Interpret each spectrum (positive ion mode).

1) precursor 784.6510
784.6524	9	precursor
655.4999	12	C34H71O11+ (loss of C8H19N)
395.3022	14	C23H41NO4+•
309.2799	24	C20H37O2+
283.1763	25	C12H27O7+
221.1389	11
177.1125	24
151.1482	14	C11H19+
149.0809	9	C6H13O4+
133.0859	67
101.0596	13	C5H9O2+
95.0854	16	C7H11+
89.0596	100
87.0439	18	C4H7O2+
Likely formula C42H86O11 ([M+NH4]+, ion C42H90NO11+). Retention 829 s.

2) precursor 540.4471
327.2016	55	C14H31O8+
283.1759	5	C12H27O7+
239.1492	5	C10H23O6+
177.1123	12
133.0860	66
89.0597	100
[M+NH4]+ of C28H58O8; a weak lead is CCCCCCCCCCCCCCOCCOCCOCCOCCOCCOCCOCCO or something close to it. Class: Organooxygen compounds. Retention 830 s.
Ranked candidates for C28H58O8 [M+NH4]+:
61% CCCCCCCCCCCCCCOCCOCCOCCOCCOCCOCCOCCO
39% something else

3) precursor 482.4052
283.1756	60	C12H27O7+ (loss of C13H29N)
239.1492	5	C10H23O6+
195.1228	5	C8H19O5+
177.1123	13
133.0859	57
89.0596	100
Likely formula C25H52O7 ([M+NH4]+, ion C25H56NO7+). Class: Organooxygen compounds. Retention 830 s.
Ranked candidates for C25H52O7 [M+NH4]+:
27% CCCCCCCCCCCCCOCCOCCOCCOCCOCCOCCO
8% CCCCCCCCCCCC(C)OCCOCCOCCOCCOCCOCCO (in silico)
65% something else

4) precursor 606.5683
239.1489	100	C10H23O6+
195.1226	9	C8H19O5+
177.1120	7
151.0960	6	C6H15O4+
133.0856	50
89.0593	69
Best ion formula, uncertain: C35H76NO6+. Retention 832 s.
Ranked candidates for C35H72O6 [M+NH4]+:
17% CCCCCCCCCCCCCCCCCCCCCCCCCOCCOCCOCCOCCOCCO (in silico)
83% something else

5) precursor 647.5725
369.3116	21	C21H41N2O3+
351.3008	57	C21H39N2O2+
333.2903	12	C21H37N2O+
141.0655	5	C6H9N2O2+
115.0862	100	C5H11N2O+
Best ion formula, uncertain: C40H75N2O4+. Retention 834 s.

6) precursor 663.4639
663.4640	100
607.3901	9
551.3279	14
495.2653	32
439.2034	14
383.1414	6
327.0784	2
Best ion formula, uncertain: C33H68NaO11+. Another ion of the same compound would help confirm this. Retention 836 s.

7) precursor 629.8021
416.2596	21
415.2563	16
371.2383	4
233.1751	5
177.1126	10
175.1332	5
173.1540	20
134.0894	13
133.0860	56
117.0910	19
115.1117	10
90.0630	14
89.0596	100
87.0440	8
Small ions: 173.1540 C10H21O2+, 133.0860 C6H13O3+, 117.0910 C6H13O2+, 115.1117 C7H15O+, 89.0596 C4H9O2+, 87.0440 C4H7O2+. No formula scored well. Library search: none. Retention 840 s.

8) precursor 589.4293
589.4295	100	precursor
291.2175	1	C15H31O5+
233.1753	4	C12H25O4+
175.1333	4	C9H19O3+
174.1577	1
173.1540	7	C10H21O2+
159.1380	1	C9H19O2+
117.0911	11	C6H13O2+
115.1118	3	C7H15O+
115.0755	3	C6H11O2+
101.0961	1	C6H13O+
97.0648	1	C6H9O+
89.0597	2	C4H9O2+
87.0442	1	C4H7O2+
Best ion formula, uncertain: C30H62NaO9+. Another ion of the same compound would help confirm this. Retention 840 s.

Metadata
Organism: Burkholderia
MS platform: Orbitrap ID-X
Run details: extract: butanol; method: Orbitrap ID-X LC-MS/MS; medium: M20
Study: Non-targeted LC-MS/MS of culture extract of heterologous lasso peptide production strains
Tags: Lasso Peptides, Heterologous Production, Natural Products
